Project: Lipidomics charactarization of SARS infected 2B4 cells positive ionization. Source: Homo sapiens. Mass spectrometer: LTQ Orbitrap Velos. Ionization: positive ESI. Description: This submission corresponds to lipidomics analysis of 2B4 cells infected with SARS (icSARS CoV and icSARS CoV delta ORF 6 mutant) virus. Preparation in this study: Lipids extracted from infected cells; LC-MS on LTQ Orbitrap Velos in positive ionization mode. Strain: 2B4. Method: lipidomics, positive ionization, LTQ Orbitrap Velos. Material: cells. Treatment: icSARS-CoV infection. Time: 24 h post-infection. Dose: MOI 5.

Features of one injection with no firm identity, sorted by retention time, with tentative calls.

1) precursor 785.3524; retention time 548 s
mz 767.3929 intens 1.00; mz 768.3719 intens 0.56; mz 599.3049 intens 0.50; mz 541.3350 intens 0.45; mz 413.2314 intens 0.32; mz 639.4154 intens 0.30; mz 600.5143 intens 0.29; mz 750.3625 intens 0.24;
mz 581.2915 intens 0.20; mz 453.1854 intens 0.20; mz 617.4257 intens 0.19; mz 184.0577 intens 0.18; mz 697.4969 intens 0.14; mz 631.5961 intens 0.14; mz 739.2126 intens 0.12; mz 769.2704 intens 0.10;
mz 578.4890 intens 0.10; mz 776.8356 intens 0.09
The ion is C36H58NaO17+. A better scan would help confirm this.

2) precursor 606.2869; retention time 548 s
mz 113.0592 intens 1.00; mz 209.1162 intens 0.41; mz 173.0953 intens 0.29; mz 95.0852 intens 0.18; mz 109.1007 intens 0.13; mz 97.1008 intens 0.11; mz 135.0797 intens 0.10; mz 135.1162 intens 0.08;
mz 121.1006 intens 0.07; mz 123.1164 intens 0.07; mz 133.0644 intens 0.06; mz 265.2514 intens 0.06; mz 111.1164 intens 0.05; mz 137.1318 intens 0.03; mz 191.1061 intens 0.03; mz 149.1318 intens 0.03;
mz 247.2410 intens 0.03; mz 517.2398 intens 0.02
C31H44NO11+; most likely C31H40O11 as [M+NH4]+. No structure assigned. Class: Benzene and substituted derivatives.
Fragment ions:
95.0852 C7H11+
97.1008 C7H13+
109.1007 C8H13+
111.1164 C8H15+
113.0592 C6H9O2+
121.1006 C9H13+
123.1164 C9H15+
133.0644 C9H9O+
135.0797 C9H11O+
135.1162 C10H15+
173.0953 C12H13O+
209.1162 C12H17O3+
265.2514 C18H33O+

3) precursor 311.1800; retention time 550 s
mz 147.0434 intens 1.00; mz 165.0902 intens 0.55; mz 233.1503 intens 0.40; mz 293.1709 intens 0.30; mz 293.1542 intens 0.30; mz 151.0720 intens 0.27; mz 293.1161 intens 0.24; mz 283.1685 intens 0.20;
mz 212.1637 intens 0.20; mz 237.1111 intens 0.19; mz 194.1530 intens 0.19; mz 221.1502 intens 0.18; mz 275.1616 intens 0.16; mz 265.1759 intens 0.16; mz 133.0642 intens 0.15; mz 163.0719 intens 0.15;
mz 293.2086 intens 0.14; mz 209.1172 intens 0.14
Precursor loses H2O to 293.1709, CH2O2 to 265.1759.

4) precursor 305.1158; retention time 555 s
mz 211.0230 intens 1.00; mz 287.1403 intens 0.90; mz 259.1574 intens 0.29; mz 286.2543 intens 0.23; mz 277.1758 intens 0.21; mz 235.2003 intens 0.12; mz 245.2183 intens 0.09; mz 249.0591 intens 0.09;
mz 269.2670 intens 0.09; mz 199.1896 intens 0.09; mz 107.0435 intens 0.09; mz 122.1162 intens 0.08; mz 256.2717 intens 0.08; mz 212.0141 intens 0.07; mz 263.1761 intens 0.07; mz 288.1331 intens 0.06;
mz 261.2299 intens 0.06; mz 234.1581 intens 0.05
The ion is C20H17O3+. A better scan would help confirm this. Some main peaks are unassigned, so the spectrum may be mixed.

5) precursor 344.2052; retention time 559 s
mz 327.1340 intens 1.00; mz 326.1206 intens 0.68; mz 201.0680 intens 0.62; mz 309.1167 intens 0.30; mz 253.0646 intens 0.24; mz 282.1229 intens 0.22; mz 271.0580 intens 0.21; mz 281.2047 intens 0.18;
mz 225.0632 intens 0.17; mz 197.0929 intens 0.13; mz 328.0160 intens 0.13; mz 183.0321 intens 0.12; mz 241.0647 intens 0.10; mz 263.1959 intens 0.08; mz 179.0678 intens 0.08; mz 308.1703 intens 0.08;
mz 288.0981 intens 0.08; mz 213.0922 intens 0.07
Tentative composition C17H30NO6+. A better scan would help confirm this. Some main peaks are unassigned, so the spectrum may be mixed.

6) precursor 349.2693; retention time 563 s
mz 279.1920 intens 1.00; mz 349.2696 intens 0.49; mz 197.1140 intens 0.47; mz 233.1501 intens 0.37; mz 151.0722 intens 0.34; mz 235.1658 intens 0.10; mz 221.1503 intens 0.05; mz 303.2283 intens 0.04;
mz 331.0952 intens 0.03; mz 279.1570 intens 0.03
Formula candidates: C20H38NaO3+ 0.10.

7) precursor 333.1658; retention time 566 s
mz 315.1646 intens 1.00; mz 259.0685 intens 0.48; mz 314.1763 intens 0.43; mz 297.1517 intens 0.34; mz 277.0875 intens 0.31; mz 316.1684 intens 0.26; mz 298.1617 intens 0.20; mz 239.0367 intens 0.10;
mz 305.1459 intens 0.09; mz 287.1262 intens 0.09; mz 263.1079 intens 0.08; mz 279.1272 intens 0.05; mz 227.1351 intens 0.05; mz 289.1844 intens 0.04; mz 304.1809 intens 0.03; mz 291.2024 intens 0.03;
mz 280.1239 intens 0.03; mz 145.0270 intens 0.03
Tentative composition C17H26NaO5+. A better scan would help confirm this. Some main peaks are unassigned, so the spectrum may be mixed.

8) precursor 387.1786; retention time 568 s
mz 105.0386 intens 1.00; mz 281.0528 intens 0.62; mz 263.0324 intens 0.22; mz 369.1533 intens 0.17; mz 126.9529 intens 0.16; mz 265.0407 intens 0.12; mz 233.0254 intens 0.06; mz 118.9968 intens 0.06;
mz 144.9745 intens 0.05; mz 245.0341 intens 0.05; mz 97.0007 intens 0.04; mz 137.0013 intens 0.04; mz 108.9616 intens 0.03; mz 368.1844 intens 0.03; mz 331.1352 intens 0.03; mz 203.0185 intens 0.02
Tentative composition C22H27O6+. A better scan would help confirm this. Some main peaks are unassigned, so the spectrum may be mixed.

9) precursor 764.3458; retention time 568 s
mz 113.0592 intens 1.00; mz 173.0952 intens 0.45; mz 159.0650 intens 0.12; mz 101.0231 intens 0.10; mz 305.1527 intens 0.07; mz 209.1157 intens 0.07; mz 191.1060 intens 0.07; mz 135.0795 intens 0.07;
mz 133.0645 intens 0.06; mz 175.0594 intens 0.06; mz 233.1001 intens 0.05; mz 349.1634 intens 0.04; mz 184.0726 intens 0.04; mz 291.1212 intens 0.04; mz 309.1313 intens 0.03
C38H54NO15+; most likely C38H50O15 as [M+NH4]+. No structure assigned.
Fragment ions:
101.0231 C4H5O3+
113.0592 C6H9O2+
133.0645 C9H9O+
135.0795 C9H11O+
159.0650 C7H11O4+
173.0952 C12H13O+
175.0594 C7H11O5+
191.1060 C12H15O2+
209.1157 C12H17O3+
233.1001 C10H17O6+
305.1527 C21H21O2+
349.1634 C19H25O6+

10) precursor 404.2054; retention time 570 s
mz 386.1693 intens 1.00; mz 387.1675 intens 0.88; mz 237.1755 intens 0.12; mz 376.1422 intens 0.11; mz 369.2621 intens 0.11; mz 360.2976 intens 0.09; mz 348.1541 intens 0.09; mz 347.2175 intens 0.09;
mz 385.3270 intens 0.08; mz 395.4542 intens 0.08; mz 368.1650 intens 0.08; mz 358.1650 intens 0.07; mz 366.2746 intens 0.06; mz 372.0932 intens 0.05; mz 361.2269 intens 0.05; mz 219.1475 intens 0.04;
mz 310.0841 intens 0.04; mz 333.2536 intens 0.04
Tentative composition C22H30NO6+. A better scan would help confirm this.

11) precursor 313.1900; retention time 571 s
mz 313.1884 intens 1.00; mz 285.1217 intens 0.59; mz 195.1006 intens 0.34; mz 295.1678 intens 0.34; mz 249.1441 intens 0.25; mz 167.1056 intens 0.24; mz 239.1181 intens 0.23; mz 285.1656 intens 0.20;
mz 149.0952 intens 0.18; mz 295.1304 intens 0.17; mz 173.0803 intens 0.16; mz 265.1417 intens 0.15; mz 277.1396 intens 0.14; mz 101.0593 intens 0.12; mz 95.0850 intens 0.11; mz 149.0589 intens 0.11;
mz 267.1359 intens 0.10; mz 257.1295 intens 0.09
Low-mass fragments fit 149.0952 C10H13O+, 101.0593 C5H9O2+, 95.0850 C7H11+.

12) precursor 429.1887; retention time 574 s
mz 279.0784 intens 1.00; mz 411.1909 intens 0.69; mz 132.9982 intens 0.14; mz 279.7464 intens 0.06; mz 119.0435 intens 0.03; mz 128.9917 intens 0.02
The ion is C24H29O7+. A better scan would help confirm this. Some main peaks are unassigned, so the spectrum may be mixed.

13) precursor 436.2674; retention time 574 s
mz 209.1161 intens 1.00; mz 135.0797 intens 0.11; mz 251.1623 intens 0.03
[M+NH4]+ of C24H34O6, probably CC(C)OCC(O)COc1ccc(C(C)(C)c2ccc(OCC(O)CO)cc2)cc1. Class: Benzene and substituted derivatives.
Fragment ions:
135.0797 C9H11O+
209.1161 C12H17O3+
Structure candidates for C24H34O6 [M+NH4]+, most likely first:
CC(C)OCC(O)COc1ccc(C(C)(C)c2ccc(OCC(O)CO)cc2)cc1: 0.78
other: 0.22

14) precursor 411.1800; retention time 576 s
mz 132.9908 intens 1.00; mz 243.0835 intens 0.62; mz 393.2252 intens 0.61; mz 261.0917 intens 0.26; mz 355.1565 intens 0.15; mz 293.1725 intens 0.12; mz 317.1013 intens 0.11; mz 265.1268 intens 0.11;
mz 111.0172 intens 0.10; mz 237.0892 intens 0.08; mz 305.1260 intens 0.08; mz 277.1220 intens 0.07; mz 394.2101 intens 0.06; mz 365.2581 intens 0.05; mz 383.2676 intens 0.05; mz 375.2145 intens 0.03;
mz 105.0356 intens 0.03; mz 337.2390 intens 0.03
Tentative composition C24H27O6+. A better scan would help confirm this. Some main peaks are unassigned, so the spectrum may be mixed.

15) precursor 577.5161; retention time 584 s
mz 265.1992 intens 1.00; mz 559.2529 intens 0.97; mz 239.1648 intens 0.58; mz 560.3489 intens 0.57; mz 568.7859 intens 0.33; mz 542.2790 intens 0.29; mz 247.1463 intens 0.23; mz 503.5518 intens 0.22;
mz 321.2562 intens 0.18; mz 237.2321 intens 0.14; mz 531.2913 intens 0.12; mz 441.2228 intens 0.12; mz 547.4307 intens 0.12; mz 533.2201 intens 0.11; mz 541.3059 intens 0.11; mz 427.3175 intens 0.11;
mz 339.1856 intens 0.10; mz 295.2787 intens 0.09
The ion is C37H69O4+. A better scan would help confirm this.

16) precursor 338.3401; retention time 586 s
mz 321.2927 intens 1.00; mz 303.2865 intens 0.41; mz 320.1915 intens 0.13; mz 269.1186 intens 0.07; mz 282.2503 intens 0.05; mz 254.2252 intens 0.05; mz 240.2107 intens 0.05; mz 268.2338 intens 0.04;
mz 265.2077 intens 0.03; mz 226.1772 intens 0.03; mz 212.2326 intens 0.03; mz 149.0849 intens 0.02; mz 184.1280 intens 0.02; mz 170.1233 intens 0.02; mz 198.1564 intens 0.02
The ion is C22H44NO+. A better scan would help confirm this. Some main peaks are unassigned, so the spectrum may be mixed.

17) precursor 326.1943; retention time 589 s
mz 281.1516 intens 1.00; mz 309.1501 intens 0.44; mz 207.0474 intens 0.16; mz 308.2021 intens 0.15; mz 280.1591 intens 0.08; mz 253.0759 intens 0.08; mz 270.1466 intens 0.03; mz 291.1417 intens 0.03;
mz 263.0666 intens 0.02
The ion is C17H28NO5+. A better scan would help confirm this. Some main peaks are unassigned, so the spectrum may be mixed.

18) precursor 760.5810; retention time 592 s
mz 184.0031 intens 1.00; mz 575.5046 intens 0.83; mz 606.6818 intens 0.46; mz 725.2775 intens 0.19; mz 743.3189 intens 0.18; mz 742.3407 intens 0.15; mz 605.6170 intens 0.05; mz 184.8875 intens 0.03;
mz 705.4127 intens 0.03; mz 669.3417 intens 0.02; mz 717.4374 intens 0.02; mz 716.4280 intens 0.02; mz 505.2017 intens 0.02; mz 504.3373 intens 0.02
Tentative composition C42H83NO8P+.

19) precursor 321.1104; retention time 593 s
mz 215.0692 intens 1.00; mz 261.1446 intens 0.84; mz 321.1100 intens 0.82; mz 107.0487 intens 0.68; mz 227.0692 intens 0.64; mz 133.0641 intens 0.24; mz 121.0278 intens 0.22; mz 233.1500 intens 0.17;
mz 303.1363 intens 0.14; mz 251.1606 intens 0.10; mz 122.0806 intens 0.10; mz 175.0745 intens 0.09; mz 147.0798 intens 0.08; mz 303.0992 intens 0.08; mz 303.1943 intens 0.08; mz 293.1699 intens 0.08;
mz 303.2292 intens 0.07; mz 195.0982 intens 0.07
C20H17O4+; most likely C20H16O4 as [M+H]+. No structure assigned.
Fragment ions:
107.0487 C7H7O+
121.0278 C7H5O2+
133.0641 C9H9O+
147.0798 C10H11O+
175.0745 C11H11O2+
215.0692 C13H11O3+
227.0692 C14H11O3+ (loss of C6H6O)
303.0992 C20H15O3+ (loss of H2O)
321.1100 C20H17O4+ precursor

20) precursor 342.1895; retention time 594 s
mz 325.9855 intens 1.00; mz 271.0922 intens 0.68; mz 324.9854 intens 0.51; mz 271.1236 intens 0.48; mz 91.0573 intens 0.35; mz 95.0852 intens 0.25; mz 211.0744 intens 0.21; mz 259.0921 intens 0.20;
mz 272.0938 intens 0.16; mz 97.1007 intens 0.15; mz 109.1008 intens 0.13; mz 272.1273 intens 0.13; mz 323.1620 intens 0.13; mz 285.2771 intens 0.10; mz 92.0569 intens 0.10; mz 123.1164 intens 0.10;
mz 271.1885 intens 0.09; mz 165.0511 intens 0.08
Low-mass fragments fit 123.1164 C9H15+, 109.1008 C8H13+, 97.1007 C7H13+, 95.0852 C7H11+.

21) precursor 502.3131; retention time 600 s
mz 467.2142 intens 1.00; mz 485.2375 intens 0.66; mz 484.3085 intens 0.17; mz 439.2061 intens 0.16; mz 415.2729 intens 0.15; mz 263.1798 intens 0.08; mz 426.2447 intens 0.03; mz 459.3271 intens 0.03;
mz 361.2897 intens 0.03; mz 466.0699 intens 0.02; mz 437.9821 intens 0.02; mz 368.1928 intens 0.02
The ion is C29H44NO6+. A better scan would help confirm this. Some main peaks are unassigned, so the spectrum may be mixed.

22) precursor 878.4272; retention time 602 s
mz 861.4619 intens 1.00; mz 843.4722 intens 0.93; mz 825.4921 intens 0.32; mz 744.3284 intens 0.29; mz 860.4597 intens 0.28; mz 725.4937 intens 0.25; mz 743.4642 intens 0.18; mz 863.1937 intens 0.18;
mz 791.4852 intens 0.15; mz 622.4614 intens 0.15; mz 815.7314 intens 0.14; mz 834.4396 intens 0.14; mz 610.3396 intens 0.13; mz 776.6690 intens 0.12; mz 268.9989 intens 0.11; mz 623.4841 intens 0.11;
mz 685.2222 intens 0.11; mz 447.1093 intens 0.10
Tentative composition C48H64NO14+. This ion alone may not settle the call. Some main peaks are unassigned, so the spectrum may be mixed.

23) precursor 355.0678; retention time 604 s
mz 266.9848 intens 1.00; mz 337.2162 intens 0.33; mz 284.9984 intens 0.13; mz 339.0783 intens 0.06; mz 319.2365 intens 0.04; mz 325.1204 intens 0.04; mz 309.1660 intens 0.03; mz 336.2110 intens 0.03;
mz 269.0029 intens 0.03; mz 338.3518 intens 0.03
Likely siloxane background ion. A better scan would help confirm this.

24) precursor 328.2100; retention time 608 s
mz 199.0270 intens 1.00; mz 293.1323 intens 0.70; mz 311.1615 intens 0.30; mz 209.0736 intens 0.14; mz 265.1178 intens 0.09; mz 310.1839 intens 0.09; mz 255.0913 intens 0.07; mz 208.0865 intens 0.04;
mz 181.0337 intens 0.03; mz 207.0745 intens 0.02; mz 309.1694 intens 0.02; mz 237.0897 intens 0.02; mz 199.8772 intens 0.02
The ion is C17H30NO5+. A better scan would help confirm this. Some main peaks are unassigned, so the spectrum may be mixed.

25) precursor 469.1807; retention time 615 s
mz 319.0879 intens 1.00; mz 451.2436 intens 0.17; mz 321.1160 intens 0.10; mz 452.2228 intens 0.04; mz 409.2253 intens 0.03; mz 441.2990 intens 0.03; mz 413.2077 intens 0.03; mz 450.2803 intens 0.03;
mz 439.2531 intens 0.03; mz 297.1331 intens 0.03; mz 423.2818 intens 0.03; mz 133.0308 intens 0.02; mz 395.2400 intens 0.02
Tentative composition C24H30NaO8+. A better scan would help confirm this. Some main peaks are unassigned, so the spectrum may be mixed.
